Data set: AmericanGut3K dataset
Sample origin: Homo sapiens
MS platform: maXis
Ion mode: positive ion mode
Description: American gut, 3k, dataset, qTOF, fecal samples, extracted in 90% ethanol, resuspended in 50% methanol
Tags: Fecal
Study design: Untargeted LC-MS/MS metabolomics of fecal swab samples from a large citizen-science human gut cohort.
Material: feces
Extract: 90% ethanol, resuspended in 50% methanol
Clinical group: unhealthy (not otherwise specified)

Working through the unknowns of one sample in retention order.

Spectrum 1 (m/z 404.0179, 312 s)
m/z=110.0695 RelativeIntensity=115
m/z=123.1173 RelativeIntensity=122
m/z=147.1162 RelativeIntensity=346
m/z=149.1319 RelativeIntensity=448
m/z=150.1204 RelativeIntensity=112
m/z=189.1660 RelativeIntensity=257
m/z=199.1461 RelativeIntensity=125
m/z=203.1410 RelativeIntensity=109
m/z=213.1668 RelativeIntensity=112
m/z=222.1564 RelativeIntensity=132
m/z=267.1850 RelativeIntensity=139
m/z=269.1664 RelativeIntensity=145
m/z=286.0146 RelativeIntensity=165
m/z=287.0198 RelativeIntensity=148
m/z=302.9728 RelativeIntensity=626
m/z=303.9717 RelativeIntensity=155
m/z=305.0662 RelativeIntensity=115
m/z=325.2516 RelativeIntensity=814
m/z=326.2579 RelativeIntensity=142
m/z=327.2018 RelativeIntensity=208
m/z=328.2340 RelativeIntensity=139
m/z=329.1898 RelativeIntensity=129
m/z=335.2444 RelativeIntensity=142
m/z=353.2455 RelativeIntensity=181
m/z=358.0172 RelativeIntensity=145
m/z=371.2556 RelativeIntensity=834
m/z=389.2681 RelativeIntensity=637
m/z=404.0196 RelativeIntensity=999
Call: By mass alone: 149.1319 C11H17+, 147.1162 C11H15+, 123.1173 C9H15+.

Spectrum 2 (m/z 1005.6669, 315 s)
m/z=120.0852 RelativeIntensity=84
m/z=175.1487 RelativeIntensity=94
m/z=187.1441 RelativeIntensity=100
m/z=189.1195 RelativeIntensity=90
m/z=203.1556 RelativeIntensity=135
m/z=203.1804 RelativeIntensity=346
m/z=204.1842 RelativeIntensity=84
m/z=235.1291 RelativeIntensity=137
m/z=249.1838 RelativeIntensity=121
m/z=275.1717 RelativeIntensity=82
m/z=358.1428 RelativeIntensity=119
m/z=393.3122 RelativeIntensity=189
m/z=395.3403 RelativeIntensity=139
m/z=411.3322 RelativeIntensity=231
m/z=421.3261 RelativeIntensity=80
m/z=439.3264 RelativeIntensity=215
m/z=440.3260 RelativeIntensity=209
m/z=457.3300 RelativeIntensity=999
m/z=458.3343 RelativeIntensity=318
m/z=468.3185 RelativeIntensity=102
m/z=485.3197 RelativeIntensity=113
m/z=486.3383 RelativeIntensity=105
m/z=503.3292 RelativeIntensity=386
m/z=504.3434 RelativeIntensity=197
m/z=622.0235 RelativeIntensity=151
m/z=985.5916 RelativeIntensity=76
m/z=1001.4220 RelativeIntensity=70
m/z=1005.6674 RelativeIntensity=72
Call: Likely formula C30H46O6 ([2M+H]+, ion C60H93O12+). This ion alone may not settle the call.
Peak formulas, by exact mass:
175.1487: C13H19+
249.1838: C16H25O2+
393.3122: C28H41O+
439.3264: C22H47O8+
440.3260: C29H44O3+•
457.3300: C29H45O4+
485.3197: C37H41+
503.3292: C37H43O+
504.3434: C30H48O6+•
1005.6674: precursor

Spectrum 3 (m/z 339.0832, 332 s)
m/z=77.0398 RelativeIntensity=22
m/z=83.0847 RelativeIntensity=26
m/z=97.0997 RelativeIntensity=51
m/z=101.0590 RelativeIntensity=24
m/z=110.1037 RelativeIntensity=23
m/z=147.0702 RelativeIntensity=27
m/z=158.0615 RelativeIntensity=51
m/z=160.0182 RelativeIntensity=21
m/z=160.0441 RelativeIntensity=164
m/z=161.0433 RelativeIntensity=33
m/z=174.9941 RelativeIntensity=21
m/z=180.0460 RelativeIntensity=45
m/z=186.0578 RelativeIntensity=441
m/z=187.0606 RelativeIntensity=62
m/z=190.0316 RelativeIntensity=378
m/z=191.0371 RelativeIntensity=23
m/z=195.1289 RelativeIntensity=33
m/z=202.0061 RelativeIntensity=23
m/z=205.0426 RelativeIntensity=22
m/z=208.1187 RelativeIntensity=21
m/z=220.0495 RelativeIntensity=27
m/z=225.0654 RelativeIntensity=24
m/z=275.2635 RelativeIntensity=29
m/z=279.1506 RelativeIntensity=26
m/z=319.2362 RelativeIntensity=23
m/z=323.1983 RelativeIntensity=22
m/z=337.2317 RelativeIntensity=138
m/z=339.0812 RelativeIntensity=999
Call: Tentatively Pyochelin Methyl Ester, COC(=O)C1CSC(C2CSC(c3ccccc3O)=N2)N1C or a related isomer (C15H18N2O3S2, [M+H]+).
Peak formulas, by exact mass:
83.0847: C6H11+
101.0590: C5H9O2+
186.0578: C8H12NO2S+
190.0316: C10H8NOS+
205.0426: C10H9N2OS+
225.0654: C13H9N2O2+
339.0812: precursor
Possible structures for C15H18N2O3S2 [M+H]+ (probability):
Pyochelin Methyl Ester, COC(=O)C1CSC(C2CSC(c3ccccc3O)=N2)N1C 0.43
Thiazostatin B, CN1C(C2CSC(c3ccccc3O)=N2)SCC1(C)C(=O)O 0.25
CCN1C(C(=O)O)CSC1C1CSC(c2ccccc2O)=N1 0.06
none of these 0.26

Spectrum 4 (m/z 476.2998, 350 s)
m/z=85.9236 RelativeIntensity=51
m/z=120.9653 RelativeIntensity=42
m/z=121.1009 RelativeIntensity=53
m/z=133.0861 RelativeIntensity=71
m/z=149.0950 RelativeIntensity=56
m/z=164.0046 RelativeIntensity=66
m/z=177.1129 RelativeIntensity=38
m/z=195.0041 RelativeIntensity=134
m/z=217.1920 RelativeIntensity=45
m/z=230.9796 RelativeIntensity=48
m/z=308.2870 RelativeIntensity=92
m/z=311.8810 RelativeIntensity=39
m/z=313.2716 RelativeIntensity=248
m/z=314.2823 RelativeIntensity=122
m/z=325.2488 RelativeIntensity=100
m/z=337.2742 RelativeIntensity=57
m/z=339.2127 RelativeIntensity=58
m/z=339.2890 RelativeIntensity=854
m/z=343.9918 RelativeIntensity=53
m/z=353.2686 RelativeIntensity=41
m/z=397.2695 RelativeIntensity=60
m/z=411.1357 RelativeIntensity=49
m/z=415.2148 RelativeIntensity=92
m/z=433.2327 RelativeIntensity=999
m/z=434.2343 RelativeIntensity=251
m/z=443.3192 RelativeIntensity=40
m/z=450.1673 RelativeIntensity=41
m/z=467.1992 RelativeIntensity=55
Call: By mass alone: 133.0861 C6H13O3+, 121.1009 C9H13+.

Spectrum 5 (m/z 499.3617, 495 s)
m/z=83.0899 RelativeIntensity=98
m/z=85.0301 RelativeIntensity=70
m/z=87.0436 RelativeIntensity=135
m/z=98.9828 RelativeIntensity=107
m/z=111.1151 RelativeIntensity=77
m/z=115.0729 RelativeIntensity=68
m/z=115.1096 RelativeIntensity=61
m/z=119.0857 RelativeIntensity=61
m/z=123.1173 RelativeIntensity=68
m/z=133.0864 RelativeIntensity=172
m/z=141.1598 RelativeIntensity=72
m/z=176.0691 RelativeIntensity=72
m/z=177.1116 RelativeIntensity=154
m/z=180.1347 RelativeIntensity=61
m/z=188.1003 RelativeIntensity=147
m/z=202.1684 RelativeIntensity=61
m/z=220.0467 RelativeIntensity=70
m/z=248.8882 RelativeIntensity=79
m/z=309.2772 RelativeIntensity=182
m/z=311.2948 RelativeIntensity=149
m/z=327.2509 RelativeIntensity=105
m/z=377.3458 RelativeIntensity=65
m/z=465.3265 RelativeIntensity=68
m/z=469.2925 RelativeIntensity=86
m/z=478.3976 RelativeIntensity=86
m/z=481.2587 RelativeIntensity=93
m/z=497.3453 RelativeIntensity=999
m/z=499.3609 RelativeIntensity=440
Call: By mass alone: 133.0864 C6H13O3+, 123.1173 C9H15+, 119.0857 C9H11+, 87.0436 C4H7O2+. Commonly read as 133.0864 (polyethylene glycol unit), though other structures fit. Tentative formulas, best first: C28H51O7+ (50% of fragment height).
